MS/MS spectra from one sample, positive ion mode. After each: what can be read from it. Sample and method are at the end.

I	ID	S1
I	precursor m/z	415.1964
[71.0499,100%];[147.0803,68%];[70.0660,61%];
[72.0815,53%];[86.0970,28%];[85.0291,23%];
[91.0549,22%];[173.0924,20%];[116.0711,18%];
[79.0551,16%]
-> By mass alone: 173.0924 C7H13N2O3+, 147.0803 C10H11O+, 116.0711 C5H10NO2+, 91.0549 C7H7+, 86.0970 C5H12N+, 85.0291 C4H5O2+, 72.0815 C4H10N+. Possible markers: 91.0549 (benzyl or tropylium), 86.0970 (leucine or isoleucine immonium). No formula scored well. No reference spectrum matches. Collision energy 27.5.

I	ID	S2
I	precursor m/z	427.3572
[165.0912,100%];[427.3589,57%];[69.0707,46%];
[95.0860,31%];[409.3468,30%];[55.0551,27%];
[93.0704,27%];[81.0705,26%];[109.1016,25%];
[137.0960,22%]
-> Best ion formula, uncertain: C29H47O2+. Estimated probability 0.72. Collision energy 27.5.
Assigned peaks: 55.0551 C4H7+; 69.0707 C5H9+; 81.0705 C6H9+; 93.0704 C7H9+; 95.0860 C7H11+; 109.1016 C8H13+; 137.0960 C9H13O+; 165.0912 C10H13O2+; 409.3468 C29H45O+ (loss of H2O); 427.3589 C29H47O2+ (precursor)
Structure candidates for C29H46O2 [M+H]+, most likely first: CC(C)=CCCC(C)=CCCC(C)CCCC1(C)CCc2c(C)c(O)c(C)c(C)c2O1 (0.44); other (0.56)

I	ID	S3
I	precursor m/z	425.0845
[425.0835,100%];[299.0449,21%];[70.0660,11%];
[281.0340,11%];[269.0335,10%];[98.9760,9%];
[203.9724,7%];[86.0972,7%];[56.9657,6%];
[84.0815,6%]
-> By mass alone: 84.0815 C5H10N+. Possible markers: 84.0815 (lysine or pipecolate immonium). No formula scored well. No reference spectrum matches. Collision energy 27.5.

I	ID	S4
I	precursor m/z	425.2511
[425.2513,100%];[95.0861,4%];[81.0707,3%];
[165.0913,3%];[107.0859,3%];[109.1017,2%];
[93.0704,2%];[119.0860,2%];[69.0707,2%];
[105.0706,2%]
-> By mass alone: 119.0860 C9H11+, 109.1017 C8H13+, 107.0859 C8H11+, 105.0706 C8H9+, 95.0861 C7H11+, 93.0704 C7H9+. No formula scored well. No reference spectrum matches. Collision energy 27.5.

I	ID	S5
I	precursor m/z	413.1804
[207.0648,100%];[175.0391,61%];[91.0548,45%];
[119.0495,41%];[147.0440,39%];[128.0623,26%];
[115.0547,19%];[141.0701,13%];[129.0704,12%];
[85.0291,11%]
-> By mass alone: 141.0701 C11H9+, 129.0704 C10H9+, 115.0547 C9H7+, 91.0548 C7H7+, 85.0291 C4H5O2+. Possible markers: 91.0548 (benzyl or tropylium). No formula scored well. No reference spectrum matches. Collision energy 27.5.

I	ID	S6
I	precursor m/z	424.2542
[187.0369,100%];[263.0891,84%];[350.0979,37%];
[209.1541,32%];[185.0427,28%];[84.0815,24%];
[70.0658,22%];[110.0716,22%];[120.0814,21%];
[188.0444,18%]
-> By mass alone: 120.0814 C8H10N+, 110.0716 C5H8N3+, 84.0815 C5H10N+, 70.0658 C4H8N+. Possible markers: 120.0814 (phenylalanine immonium), 110.0716 (histidine immonium), 84.0815 (lysine or pipecolate immonium). No formula scored well. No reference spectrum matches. Collision energy 27.5.

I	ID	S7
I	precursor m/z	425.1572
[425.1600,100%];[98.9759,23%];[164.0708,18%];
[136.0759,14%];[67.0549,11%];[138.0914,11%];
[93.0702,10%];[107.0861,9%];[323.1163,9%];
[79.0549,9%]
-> By mass alone: 138.0914 C8H12NO+, 136.0759 C8H10NO+, 107.0861 C8H11+, 93.0702 C7H9+, 79.0549 C6H7+. Possible markers: 136.0759 (tyrosine immonium). No formula scored well. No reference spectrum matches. Collision energy 27.5.

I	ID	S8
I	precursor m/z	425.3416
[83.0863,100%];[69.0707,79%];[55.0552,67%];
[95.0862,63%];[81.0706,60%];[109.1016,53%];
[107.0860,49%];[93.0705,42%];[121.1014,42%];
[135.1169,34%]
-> [M+H]+ of C29H44O2, probably stigmasta-4,22-diene-3,6-dione, CCC(C=CC(C)C1CCC2C3CC(=O)C4=CC(=O)CCC4(C)C3CCC12C)C(C)C. Class: Steroids and steroid derivatives. Estimated probability 0.75. Collision energy 27.5.
Assigned peaks: 55.0552 C4H7+; 69.0707 C5H9+; 81.0706 C6H9+; 83.0863 C6H11+; 93.0705 C7H9+; 95.0862 C7H11+; 107.0860 C8H11+; 109.1016 C8H13+; 121.1014 C9H13+; 135.1169 C10H15+
Structure candidates for C29H44O2 [M+H]+, most likely first: stigmasta-4,22-diene-3,6-dione, CCC(C=CC(C)C1CCC2C3CC(=O)C4=CC(=O)CCC4(C)C3CCC12C)C(C)C (0.75); other (0.25)

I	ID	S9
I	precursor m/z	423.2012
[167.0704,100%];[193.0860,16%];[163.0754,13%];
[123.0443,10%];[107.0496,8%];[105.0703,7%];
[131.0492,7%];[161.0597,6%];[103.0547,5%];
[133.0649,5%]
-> Tentatively 5,5'-Dimethoxysecoisolariciresinol, COc1cc(CC(CO)C(CO)Cc2cc(OC)c(O)c(OC)c2)cc(OC)c1O (C22H30O8, [M+H]+). Class: Dibenzylbutane lignans. Estimated probability 0.55. Collision energy 27.5.
Assigned peaks: 103.0547 C8H7+; 105.0703 C8H9+; 107.0496 C7H7O+; 123.0443 C7H7O2+; 131.0492 C9H7O+; 133.0649 C9H9O+; 161.0597 C10H9O2+; 163.0754 C10H11O2+; 167.0704 C9H11O3+; 193.0860 C11H13O3+
Structure candidates for C22H30O8 [M+H]+, most likely first: 5,5'-Dimethoxysecoisolariciresinol, COc1cc(CC(CO)C(CO)Cc2cc(OC)c(O)c(OC)c2)cc(OC)c1O (0.55); COc1cc(CC(O)C(O)CC(O)CCc2cc(OC)c(O)c(OC)c2)ccc1O (0.04); other (0.41)

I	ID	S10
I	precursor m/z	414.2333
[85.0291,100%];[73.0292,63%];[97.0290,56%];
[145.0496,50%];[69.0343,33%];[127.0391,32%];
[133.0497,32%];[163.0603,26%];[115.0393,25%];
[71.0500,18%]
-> [M+NH4]+ of C17H32O10; a weak lead is hexyl 6-O-pentopyranosylhexopyranoside, CCCCCCOC1OC(COC2OCC(O)C(O)C2O)C(O)C(O)C1O or something close to it. Class: Fatty Acyls. Estimated probability 0.60. Collision energy 27.5.
Assigned peaks: 69.0343 C4H5O+; 71.0500 C4H7O+; 73.0292 C3H5O2+; 85.0291 C4H5O2+; 97.0290 C5H5O2+; 115.0393 C5H7O3+; 127.0391 C6H7O3+; 133.0497 C5H9O4+; 145.0496 C6H9O4+; 163.0603 C6H11O5+
Structure candidates for C17H32O10 [M+NH4]+, most likely first: hexyl 6-O-pentopyranosylhexopyranoside, CCCCCCOC1OC(COC2OCC(O)C(O)C2O)C(O)C(O)C1O (0.60); 1-Hexanol arabinosylglucoside, CCCCCCOC1OC(COC2OC(CO)C(O)C2O)C(O)C(O)C1O (0.03); other (0.37)

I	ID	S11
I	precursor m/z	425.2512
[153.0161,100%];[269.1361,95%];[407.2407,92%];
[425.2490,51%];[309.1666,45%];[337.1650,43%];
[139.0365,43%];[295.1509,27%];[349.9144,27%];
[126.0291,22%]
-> Losses from the precursor: H2O to 407.2407. Formula candidates: C21H38NaO7+ 0.50. If right, neutral C21H38O7, [M+Na]+. Assuming C21H38NaO7+: main product ions: 407.2407 C21H36NaO6+, 269.1361 C12H22NaO5+, 153.0161 C5H6NaO4+, 139.0365 C5H8NaO3+. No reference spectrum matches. Collision energy 27.5.

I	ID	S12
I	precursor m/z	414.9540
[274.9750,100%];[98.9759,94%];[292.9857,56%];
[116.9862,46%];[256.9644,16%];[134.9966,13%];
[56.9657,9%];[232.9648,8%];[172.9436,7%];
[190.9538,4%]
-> Likely inorganic or metal-containing ion. Estimated probability 0.80. Collision energy 27.5.

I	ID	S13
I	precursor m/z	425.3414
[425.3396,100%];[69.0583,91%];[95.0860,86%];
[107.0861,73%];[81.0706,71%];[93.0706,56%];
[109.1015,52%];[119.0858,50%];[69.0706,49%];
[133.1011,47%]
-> By mass alone: 133.1011 C10H13+, 119.0858 C9H11+, 109.1015 C8H13+, 107.0861 C8H11+, 95.0860 C7H11+, 93.0706 C7H9+. No formula scored well. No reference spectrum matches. Collision energy 27.5.

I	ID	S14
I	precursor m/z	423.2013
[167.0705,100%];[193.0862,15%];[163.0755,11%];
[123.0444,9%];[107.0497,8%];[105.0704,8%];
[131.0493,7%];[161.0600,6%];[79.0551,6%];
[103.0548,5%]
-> Tentatively 5,5'-Dimethoxysecoisolariciresinol, COc1cc(CC(CO)C(CO)Cc2cc(OC)c(O)c(OC)c2)cc(OC)c1O (C22H30O8, [M+H]+). Class: Dibenzylbutane lignans. Estimated probability 0.55. Collision energy 27.5.
Assigned peaks: 79.0551 C6H7+; 103.0548 C8H7+; 105.0704 C8H9+; 107.0497 C7H7O+; 123.0444 C7H7O2+; 131.0493 C9H7O+; 161.0600 C10H9O2+; 163.0755 C10H11O2+; 167.0705 C9H11O3+; 193.0862 C11H13O3+
Structure candidates for C22H30O8 [M+H]+, most likely first: 5,5'-Dimethoxysecoisolariciresinol, COc1cc(CC(CO)C(CO)Cc2cc(OC)c(O)c(OC)c2)cc(OC)c1O (0.55); COc1cc(CC(O)C(O)CC(O)CCc2cc(OC)c(O)c(OC)c2)ccc1O (0.04); other (0.41)

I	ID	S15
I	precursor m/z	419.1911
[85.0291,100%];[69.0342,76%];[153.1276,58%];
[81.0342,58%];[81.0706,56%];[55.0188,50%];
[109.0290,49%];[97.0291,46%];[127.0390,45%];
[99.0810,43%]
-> Ion C19H31O10+, likely [M+H]+ of C19H30O10; structure open. Estimated probability 0.81. Collision energy 27.5.
Assigned peaks: 55.0188 C3H3O+; 69.0342 C4H5O+; 81.0342 C5H5O+; 81.0706 C6H9+; 85.0291 C4H5O2+; 97.0291 C5H5O2+; 99.0810 C6H11O+; 109.0290 C6H5O2+; 127.0390 C6H7O3+; 153.1276 C10H17O+

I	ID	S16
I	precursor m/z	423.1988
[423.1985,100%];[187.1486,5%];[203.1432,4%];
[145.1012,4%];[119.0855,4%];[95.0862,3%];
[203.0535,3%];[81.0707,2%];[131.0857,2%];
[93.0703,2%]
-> Ion C20H32NaO8+, likely [M+Na]+ of C20H32O8; structure open. Estimated probability 0.89. Collision energy 27.5.
Assigned peaks: 81.0707 C6H9+; 93.0703 C7H9+; 95.0862 C7H11+; 119.0855 C9H11+; 131.0857 C10H11+; 145.1012 C11H13+; 187.1486 C14H19+; 203.0535 C6H12NaO6+; 203.1432 C14H19O+; 423.1985 C20H32NaO8+ (precursor)

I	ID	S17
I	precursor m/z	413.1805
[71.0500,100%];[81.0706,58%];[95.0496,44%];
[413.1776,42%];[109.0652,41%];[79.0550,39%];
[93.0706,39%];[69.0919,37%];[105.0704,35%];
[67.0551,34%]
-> By mass alone: 109.0652 C7H9O+, 105.0704 C8H9+, 95.0496 C6H7O+, 93.0706 C7H9+, 81.0706 C6H9+. No formula scored well. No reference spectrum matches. Collision energy 27.5.

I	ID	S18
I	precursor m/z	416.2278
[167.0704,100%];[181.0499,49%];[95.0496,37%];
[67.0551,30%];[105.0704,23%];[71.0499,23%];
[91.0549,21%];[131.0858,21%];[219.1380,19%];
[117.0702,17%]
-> Ion C20H34NO8+, likely [M+NH4]+ of C20H30O8; structure open. Estimated probability 0.85. Collision energy 27.5.
Assigned peaks: 67.0551 C5H7+; 71.0499 C4H7O+; 91.0549 C7H7+; 95.0496 C6H7O+; 105.0704 C8H9+; 117.0702 C9H9+; 131.0858 C10H11+; 167.0704 C9H11O3+; 181.0499 C9H9O4+; 219.1380 C14H19O2+

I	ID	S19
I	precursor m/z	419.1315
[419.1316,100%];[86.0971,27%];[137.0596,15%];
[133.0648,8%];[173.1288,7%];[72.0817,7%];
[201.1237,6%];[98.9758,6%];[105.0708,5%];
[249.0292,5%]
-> By mass alone: 173.1288 C8H17N2O2+, 133.0648 C9H9O+, 86.0971 C5H12N+. Possible markers: 86.0971 (leucine or isoleucine immonium). No formula scored well. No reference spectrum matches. Collision energy 27.5.

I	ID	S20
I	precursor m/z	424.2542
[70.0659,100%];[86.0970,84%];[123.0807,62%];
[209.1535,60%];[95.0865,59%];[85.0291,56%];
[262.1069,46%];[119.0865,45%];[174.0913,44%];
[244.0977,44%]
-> By mass alone: 174.0913 C11H12NO+, 123.0807 C8H11O+, 86.0970 C5H12N+, 85.0291 C4H5O2+. Possible markers: 86.0970 (leucine or isoleucine immonium). No formula scored well. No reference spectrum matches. Collision energy 27.5.

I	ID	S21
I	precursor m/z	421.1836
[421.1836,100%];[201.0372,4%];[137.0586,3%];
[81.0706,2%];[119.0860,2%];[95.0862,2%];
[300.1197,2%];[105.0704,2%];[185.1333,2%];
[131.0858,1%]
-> By mass alone: 131.0858 C10H11+, 119.0860 C9H11+, 105.0704 C8H9+, 95.0862 C7H11+, 81.0706 C6H9+. No formula scored well. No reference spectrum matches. Collision energy 27.5.

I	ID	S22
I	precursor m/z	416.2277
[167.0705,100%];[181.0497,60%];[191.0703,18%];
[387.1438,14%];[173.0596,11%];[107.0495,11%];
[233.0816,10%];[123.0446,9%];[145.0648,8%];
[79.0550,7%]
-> Ion C20H34NO8+, likely [M+NH4]+ of C20H30O8; structure open. Estimated probability 0.84. Collision energy 27.5.
Assigned peaks: 79.0550 C6H7+; 107.0495 C7H7O+; 123.0446 C7H7O2+; 145.0648 C10H9O+; 167.0705 C9H11O3+; 173.0596 C11H9O2+; 181.0497 C9H9O4+; 191.0703 C11H11O3+

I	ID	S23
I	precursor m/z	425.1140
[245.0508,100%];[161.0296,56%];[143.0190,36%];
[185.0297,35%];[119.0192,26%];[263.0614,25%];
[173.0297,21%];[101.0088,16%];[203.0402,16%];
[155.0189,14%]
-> Losses from the precursor: C6H10O5 to 263.0614, C6H12O6 to 245.0508, C12H20O10 to 101.0088. No formula scored well. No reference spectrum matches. Collision energy 27.5.

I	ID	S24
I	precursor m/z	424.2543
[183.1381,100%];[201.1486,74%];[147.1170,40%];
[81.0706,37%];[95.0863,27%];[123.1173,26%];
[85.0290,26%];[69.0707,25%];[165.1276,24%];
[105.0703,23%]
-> Ion C19H38NO9+, likely [M+NH4]+ of C19H34O9; structure open. Estimated probability 0.78. Collision energy 27.5.
Assigned peaks: 69.0707 C5H9+; 81.0706 C6H9+; 85.0290 C4H5O2+; 95.0863 C7H11+; 105.0703 C8H9+; 123.1173 C9H15+; 147.1170 C11H15+; 165.1276 C11H17O+; 183.1381 C11H19O2+; 201.1486 C11H21O3+

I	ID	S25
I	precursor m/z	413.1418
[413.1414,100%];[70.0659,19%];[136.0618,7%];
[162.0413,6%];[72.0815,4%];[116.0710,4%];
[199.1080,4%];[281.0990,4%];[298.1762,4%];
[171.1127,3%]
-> Tentatively N6-Threonylcarbamoyladenosine, CC(O)C(NC(=O)Nc1ncnc2c1ncn2C1OC(CO)C(O)C1O)C(=O)O (C15H20N6O8, [M+H]+). Estimated probability 0.68. Collision energy 27.5.
Assigned peaks: 70.0659 C4H8N+; 72.0815 C4H10N+; 116.0710 C5H10NO2+; 136.0618 C5H6N5+; 162.0413 C6H4N5O+; 171.1127 C8H15N2O2+; 199.1080 C9H15N2O3+; 281.0990 C9H17N2O8+; 413.1414 C15H21N6O8+ (precursor)
Structure candidates for C15H20N6O8 [M+H]+, most likely first: N6-Threonylcarbamoyladenosine, CC(O)C(NC(=O)Nc1ncnc2c1ncn2C1OC(CO)C(O)C1O)C(=O)O (0.68); other (0.32)

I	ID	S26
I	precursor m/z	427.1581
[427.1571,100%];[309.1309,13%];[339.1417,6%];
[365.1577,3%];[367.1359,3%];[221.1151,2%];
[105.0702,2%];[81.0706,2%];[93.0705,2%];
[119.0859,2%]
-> Formula candidates: C18H28NaO10+ 0.55. If right, neutral C18H28O10, [M+Na]+. Assuming C18H28NaO10+: main product ions: 365.1577 C17H26NaO7+, 339.1417 C15H24NaO7+, 309.1309 C14H22NaO6+, 221.1151 C11H18NaO3+, 119.0859 C9H11+, 105.0702 C8H9+, 93.0705 C7H9+, 81.0706 C6H9+. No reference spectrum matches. Collision energy 27.5.

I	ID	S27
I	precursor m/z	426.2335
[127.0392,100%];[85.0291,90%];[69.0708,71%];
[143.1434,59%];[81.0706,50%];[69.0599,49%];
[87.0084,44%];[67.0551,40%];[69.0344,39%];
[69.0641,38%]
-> Best ion formula, uncertain: C18H36NO10+. Estimated probability 0.90. Collision energy 27.5.
Assigned peaks: 67.0551 C5H7+; 69.0344 C4H5O+; 69.0708 C5H9+; 81.0706 C6H9+; 85.0291 C4H5O2+; 87.0084 C3H3O3+; 127.0392 C6H7O3+; 143.1434 C9H19O+

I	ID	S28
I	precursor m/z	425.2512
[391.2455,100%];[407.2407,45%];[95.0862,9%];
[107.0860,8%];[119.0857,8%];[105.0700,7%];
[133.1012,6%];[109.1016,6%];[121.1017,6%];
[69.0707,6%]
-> Losses from the precursor: H2O to 407.2407. Formula candidates: C21H38NaO7+ 0.52. If right, neutral C21H38O7, [M+Na]+. Assuming C21H38NaO7+: peaks explained: 407.2407 C21H36NaO6+, 133.1012 C10H13+, 121.1017 C9H13+, 119.0857 C9H11+, 109.1016 C8H13+, 107.0860 C8H11+, 105.0700 C8H9+, 95.0862 C7H11+, 69.0707 C5H9+. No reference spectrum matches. Collision energy 27.5.

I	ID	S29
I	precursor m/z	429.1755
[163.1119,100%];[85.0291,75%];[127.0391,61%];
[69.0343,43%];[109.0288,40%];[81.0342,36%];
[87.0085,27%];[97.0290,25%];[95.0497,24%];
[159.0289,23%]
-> By mass alone: 163.1119 C11H15O+, 127.0391 C6H7O3+, 109.0288 C6H5O2+, 97.0290 C5H5O2+, 95.0497 C6H7O+, 85.0291 C4H5O2+, 81.0342 C5H5O+. No formula scored well. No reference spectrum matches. Collision energy 27.5.

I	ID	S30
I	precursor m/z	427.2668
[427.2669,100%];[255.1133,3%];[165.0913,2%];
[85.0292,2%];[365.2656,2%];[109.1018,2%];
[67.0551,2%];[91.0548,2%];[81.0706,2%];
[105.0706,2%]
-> By mass alone: 109.1018 C8H13+, 105.0706 C8H9+, 91.0548 C7H7+, 81.0706 C6H9+. Possible markers: 91.0548 (benzyl or tropylium). No formula scored well. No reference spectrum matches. Collision energy 27.5.

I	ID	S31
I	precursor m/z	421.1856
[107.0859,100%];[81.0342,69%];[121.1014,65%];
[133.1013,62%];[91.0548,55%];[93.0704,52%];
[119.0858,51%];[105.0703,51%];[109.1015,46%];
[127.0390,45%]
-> Ion C22H29O8+, likely [M+H]+ of C22H28O8; structure open. Estimated probability 0.82. Collision energy 27.5.
Assigned peaks: 81.0342 C5H5O+; 91.0548 C7H7+; 93.0704 C7H9+; 105.0703 C8H9+; 107.0859 C8H11+; 109.1015 C8H13+; 119.0858 C9H11+; 121.1014 C9H13+; 127.0390 C6H7O3+; 133.1013 C10H13+

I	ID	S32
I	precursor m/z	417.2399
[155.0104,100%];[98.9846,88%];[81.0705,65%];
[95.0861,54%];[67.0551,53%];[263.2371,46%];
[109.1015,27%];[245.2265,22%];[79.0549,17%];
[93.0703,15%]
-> Best ion formula, uncertain: C21H38O6P+. Estimated probability 0.64. Collision energy 27.5.
Assigned peaks: 67.0551 C5H7+; 79.0549 C6H7+; 81.0705 C6H9+; 93.0703 C7H9+; 95.0861 C7H11+; 98.9846 H4O4P+; 109.1015 C8H13+; 155.0104 C3H8O5P+; 245.2265 C18H29+; 263.2371 C18H31O+
Structure candidates for C21H37O6P [M+H]+, most likely first: CPA(18:2(9Z,12Z)/0:0), CCCCCC=CCC=CCCCCCCCC(=O)OCC1COP(=O)(O)O1 (0.43); other (0.57)

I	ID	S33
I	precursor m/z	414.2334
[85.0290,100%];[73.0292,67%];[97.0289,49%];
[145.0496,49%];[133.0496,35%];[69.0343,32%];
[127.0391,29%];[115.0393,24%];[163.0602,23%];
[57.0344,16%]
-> [M+NH4]+ of C17H32O10; a weak lead is hexyl 6-O-pentopyranosylhexopyranoside, CCCCCCOC1OC(COC2OCC(O)C(O)C2O)C(O)C(O)C1O or something close to it. Class: Fatty Acyls. Estimated probability 0.62. Collision energy 27.5.
Assigned peaks: 57.0344 C3H5O+; 69.0343 C4H5O+; 73.0292 C3H5O2+; 85.0290 C4H5O2+; 97.0289 C5H5O2+; 115.0393 C5H7O3+; 127.0391 C6H7O3+; 133.0496 C5H9O4+; 145.0496 C6H9O4+; 163.0602 C6H11O5+
Structure candidates for C17H32O10 [M+NH4]+, most likely first: hexyl 6-O-pentopyranosylhexopyranoside, CCCCCCOC1OC(COC2OCC(O)C(O)C2O)C(O)C(O)C1O (0.62); 1-Hexanol arabinosylglucoside, CCCCCCOC1OC(COC2OC(CO)C(O)C2O)C(O)C(O)C1O (0.03); other (0.35)

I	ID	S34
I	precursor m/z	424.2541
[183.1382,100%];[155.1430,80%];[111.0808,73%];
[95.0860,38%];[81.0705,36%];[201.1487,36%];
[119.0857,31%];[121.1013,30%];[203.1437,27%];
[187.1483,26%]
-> Ion C19H38NO9+, likely [M+NH4]+ of C19H34O9; structure open. Estimated probability 0.83. Collision energy 27.5.
Assigned peaks: 81.0705 C6H9+; 95.0860 C7H11+; 111.0808 C7H11O+; 119.0857 C9H11+; 121.1013 C9H13+; 155.1430 C10H19O+; 183.1382 C11H19O2+; 187.1483 C14H19+; 201.1487 C11H21O3+; 203.1437 C14H19O+

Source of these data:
Organism listed for the study: Platycodon grandiflorus
MS platform: Q Exactive
Dataset: Reference metabolome of Platycodon grandiflorus, several tissues, redundant spectra removed
